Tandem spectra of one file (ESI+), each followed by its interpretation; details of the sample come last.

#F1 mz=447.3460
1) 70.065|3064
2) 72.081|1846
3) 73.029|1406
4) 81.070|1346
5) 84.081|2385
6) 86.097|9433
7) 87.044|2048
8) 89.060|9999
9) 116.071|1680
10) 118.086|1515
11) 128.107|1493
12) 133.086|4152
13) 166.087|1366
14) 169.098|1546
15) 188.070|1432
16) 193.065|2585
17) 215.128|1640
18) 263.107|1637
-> Small ions: 166.087 C9H12NO2+, 128.107 C7H14NO+, 118.086 C5H12NO2+, 116.071 C5H10NO2+, 89.060 C4H9O2+, 87.044 C4H7O2+, 86.097 C5H12N+, 84.081 C5H10N+, 81.070 C6H9+, 73.029 C3H5O2+, 72.081 C4H10N+, 70.065 C4H8N+. Possible markers: 89.060 (polyethylene glycol unit), 86.097 (leucine or isoleucine immonium), 84.081 (lysine or pipecolate immonium). Retention 190 s.

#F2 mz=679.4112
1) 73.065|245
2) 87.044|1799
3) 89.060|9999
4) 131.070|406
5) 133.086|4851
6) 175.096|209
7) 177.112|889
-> Likely HO-PEG15-OH, OCCOCCOCCOCCOCCOCCOCCOCCOCCOCCOCCOCCOCCOCCOCCO (C30H62O16, [M+H]+). Class: Organooxygen compounds. Retention 191 s.
Fragment ions: 87.044 C4H7O2+; 89.060 C4H9O2+; 131.070 C6H11O3+; 177.112 C8H17O4+
Structure candidates for C30H62O16 [M+H]+, most likely first: HO-PEG15-OH, OCCOCCOCCOCCOCCOCCOCCOCCOCCOCCOCCOCCOCCOCCOCCO: 86%; not listed: 14%

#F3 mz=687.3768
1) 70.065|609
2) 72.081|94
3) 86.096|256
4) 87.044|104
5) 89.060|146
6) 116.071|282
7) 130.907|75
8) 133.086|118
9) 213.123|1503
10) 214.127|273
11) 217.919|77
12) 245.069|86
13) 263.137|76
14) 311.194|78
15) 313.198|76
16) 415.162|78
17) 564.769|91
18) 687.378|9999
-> Small ions: 116.071 C5H10NO2+, 89.060 C4H9O2+, 87.044 C4H7O2+, 86.096 C5H12N+, 72.081 C4H10N+, 70.065 C4H8N+. Possible markers: 86.096 (leucine or isoleucine immonium), 70.065 (proline immonium). Retention 189 s.

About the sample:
Sample origin: Homo sapiens
MS platform: Q Exactive
Study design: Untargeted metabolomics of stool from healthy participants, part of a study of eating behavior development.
Clinical group: healthy
Extract: ethanol-water (9:1)
Material: stool
Method: C18 RP-UHPLC, Q Exactive, positive mode
Study: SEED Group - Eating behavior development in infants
Keywords: Metabolomics
